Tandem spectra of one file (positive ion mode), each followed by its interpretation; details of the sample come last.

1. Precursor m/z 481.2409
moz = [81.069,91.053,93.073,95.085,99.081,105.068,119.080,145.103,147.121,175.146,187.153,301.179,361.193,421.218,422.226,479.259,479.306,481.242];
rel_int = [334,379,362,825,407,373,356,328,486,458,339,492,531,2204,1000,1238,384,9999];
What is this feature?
Losses from the precursor: C2H4O2 to 421.218, C6H12O6 to 301.179. Fragments with one fitting formula: 99.081 C6H11O+, 95.085 C7H11+. Formula: undetermined. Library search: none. Elutes at 3.5 min.

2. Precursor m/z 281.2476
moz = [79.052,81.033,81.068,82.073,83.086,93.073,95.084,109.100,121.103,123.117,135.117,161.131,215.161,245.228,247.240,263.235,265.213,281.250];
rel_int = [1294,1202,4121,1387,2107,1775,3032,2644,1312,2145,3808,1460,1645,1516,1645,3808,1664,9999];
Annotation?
Fragments with one fitting formula: 135.117 C10H15+, 123.117 C9H15+, 83.086 C6H11+. Formula: undetermined. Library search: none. Elutes at 3.6 min.

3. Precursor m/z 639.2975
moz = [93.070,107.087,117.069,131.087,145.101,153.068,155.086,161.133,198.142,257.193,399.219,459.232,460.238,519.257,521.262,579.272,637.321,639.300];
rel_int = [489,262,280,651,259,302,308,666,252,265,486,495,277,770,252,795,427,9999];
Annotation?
Tentative composition C30H48NaO13+. This scan alone may not settle the call. Elutes at 3.5 min.

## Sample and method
MS platform: maXis
Study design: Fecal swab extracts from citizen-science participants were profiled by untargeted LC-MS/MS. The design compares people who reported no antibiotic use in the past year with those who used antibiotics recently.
Method: RP C18 LC-MS/MS positive, maXis qTOF
Run type: blank
Study: AMG 500 antibiotics 09222016
